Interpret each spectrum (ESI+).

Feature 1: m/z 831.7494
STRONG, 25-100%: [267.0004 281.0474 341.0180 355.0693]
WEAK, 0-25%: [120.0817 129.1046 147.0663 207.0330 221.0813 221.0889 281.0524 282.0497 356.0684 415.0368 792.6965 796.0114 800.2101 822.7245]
Small ions: 120.0817 C8H10N+. The spectrum may be mixed. tR 773 s. Energy setting: 15.

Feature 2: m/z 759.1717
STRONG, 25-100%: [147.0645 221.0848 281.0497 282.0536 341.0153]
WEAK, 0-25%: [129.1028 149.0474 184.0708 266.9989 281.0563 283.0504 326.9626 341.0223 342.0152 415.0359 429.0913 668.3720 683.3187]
Small ions: 129.1028 C6H13N2O+. The spectrum may be mixed. tR 800 s. Energy setting: 15.

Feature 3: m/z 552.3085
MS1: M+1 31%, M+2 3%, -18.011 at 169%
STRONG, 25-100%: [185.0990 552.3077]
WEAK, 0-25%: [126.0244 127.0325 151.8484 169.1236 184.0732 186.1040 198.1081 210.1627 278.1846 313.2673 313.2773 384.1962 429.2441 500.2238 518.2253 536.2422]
Formula candidates: C28H46N3O6S+ 0.14. tR 303 s. Energy setting: 15.

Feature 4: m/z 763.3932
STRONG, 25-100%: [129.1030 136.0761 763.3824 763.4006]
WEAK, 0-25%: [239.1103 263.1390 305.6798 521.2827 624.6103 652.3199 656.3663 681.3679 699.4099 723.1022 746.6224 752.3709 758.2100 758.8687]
Small ions: 136.0761 C8H10NO+, 129.1030 C6H13N2O+. The spectrum may be mixed. tR 774 s. Energy setting: 15.

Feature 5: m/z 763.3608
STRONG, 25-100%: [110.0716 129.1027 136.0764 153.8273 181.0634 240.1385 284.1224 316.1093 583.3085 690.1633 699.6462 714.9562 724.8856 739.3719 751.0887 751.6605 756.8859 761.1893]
Small ions: 136.0764 C8H10NO+, 129.1027 C6H13N2O+. The spectrum may be mixed. tR 804 s. Energy setting: 15.

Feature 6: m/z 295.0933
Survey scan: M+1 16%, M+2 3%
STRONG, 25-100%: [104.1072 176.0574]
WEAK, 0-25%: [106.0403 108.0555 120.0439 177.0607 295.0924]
Small ions: 108.0555 C5H6N3+. tR 652 s. Energy setting: 15.

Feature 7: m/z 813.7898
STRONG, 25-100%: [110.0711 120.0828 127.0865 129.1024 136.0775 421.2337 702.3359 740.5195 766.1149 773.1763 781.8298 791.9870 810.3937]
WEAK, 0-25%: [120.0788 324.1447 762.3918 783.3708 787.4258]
Small ions: 129.1024 C6H13N2O+, 110.0711 C5H8N3+. The spectrum may be mixed. tR 821 s. Energy setting: 15.

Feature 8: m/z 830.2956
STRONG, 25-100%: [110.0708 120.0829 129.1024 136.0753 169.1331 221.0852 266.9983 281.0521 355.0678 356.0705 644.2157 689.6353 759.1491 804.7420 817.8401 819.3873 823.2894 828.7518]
Small ions: 129.1024 C6H13N2O+, 110.0708 C5H8N3+. The spectrum may be mixed. tR 816 s. Energy setting: 15.

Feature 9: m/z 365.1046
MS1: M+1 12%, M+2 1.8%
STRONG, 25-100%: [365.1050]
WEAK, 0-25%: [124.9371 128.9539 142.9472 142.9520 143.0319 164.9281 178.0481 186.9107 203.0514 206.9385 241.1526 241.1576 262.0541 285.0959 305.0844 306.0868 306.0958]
Tentative composition C12H22NaO11+. tR 686 s. Energy setting: 15.

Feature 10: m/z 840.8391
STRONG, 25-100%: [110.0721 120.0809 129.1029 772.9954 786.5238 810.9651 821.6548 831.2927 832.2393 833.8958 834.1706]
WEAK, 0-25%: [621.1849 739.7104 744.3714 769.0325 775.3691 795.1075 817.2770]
Small ions: 129.1029 C6H13N2O+, 120.0809 C8H10N+. The spectrum may be mixed. tR 821 s. Energy setting: 15.

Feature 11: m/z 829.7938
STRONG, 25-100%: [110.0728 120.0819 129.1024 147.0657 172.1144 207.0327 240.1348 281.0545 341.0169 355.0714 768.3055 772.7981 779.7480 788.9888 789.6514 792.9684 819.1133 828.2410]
Small ions: 129.1024 C6H13N2O+. The spectrum may be mixed. tR 813 s. Energy setting: 15.

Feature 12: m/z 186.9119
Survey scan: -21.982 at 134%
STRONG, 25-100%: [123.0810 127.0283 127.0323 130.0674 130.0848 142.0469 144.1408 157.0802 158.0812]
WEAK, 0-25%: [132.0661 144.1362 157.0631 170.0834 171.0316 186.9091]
No confident match or formula. tR 715 s. Energy setting: 15.

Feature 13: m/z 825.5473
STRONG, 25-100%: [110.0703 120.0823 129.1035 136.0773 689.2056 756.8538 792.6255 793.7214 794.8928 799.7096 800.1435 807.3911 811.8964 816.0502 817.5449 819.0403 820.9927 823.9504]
Unknown. The spectrum may be mixed. tR 833 s. Energy setting: 15.

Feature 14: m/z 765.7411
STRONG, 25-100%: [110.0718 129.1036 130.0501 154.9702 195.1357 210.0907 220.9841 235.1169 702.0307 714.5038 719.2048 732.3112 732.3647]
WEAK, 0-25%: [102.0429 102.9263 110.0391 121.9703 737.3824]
Small ions: 130.0501 C5H8NO3+. The spectrum may be mixed. tR 828 s. Energy setting: 15.

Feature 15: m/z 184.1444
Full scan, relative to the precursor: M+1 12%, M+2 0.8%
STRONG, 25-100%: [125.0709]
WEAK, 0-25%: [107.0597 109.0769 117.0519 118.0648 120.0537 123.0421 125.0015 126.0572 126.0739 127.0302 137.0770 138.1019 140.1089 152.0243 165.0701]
Precursor loses C3H9N to 125.0709. Small ions: 138.1019 C7H12N3+, 109.0769 C6H9N2+. Formula candidates: C9H18N3O+ 0.12. tR 495 s. Energy setting: 15.

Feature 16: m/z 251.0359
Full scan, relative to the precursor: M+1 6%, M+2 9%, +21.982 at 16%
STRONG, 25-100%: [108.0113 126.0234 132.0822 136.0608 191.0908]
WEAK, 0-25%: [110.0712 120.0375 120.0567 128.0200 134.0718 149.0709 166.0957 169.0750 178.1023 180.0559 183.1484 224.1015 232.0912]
Tentative composition C4H15N2O6S2+. This ion alone may not settle the call. Some main peaks are unassigned, so the spectrum may be mixed. tR 516 s. Energy setting: 15.

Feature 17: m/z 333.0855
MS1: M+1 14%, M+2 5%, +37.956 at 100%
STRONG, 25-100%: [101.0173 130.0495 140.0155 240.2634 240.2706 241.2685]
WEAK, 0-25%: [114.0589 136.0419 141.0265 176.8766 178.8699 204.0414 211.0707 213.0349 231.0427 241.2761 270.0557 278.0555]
Small ions: 130.0495 C5H8NO3+. tR 609 s. Energy setting: 15.

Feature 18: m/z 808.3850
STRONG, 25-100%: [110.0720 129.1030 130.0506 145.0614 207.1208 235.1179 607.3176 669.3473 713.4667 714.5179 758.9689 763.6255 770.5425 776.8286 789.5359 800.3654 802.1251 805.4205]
Small ions: 130.0506 C5H8NO3+, 129.1030 C6H13N2O+. The spectrum may be mixed. tR 831 s. Energy setting: 15.

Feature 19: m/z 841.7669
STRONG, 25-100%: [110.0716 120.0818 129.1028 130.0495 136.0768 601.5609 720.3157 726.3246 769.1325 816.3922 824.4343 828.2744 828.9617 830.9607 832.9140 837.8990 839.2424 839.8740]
Small ions: 130.0495 C5H8NO3+, 129.1028 C6H13N2O+. The spectrum may be mixed. tR 823 s. Energy setting: 15.

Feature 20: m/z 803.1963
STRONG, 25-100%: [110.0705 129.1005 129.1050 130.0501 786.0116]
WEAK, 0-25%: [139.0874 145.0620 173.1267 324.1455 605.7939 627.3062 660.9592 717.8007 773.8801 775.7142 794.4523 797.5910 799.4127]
Small ions: 139.0874 C7H11N2O+, 130.0501 C5H8NO3+, 110.0705 C5H8N3+. The spectrum may be mixed. tR 829 s. Energy setting: 15.

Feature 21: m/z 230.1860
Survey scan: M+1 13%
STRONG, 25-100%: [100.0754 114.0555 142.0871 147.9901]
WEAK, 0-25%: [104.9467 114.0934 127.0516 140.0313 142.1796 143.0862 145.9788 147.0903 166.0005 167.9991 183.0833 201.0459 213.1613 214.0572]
Tentative composition C11H24N3O2+. tR 481 s. Energy setting: 15.
Peaks:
  100.0754 C5H10NO+
  114.0555 C5H8NO2+
  142.0871 C7H12NO2+

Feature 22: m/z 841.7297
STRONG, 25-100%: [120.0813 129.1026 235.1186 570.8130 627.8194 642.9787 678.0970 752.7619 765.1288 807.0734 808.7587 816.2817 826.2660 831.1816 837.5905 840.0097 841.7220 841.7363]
Small ions: 129.1026 C6H13N2O+, 120.0813 C8H10N+. The spectrum may be mixed. tR 801 s. Energy setting: 15.

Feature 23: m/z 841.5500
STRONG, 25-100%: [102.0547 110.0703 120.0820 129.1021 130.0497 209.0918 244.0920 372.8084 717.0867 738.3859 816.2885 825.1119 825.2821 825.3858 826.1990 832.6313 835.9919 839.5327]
Small ions: 130.0497 C5H8NO3+, 102.0547 C4H8NO2+. The spectrum may be mixed. tR 842 s. Energy setting: 15.

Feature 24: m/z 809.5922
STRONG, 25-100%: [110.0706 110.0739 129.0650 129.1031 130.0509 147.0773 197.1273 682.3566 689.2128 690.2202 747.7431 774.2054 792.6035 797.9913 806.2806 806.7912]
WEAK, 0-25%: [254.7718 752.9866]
Small ions: 129.1031 C6H13N2O+, 110.0706 C5H8N3+. The spectrum may be mixed. tR 834 s. Energy setting: 15.

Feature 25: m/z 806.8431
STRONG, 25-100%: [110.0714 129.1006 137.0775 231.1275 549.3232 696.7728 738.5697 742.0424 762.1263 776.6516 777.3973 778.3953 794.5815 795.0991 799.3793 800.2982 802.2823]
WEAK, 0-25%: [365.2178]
Small ions: 110.0714 C5H8N3+. The spectrum may be mixed. tR 818 s. Energy setting: 15.

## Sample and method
Acquired on: Waters SYNAPT G2-S
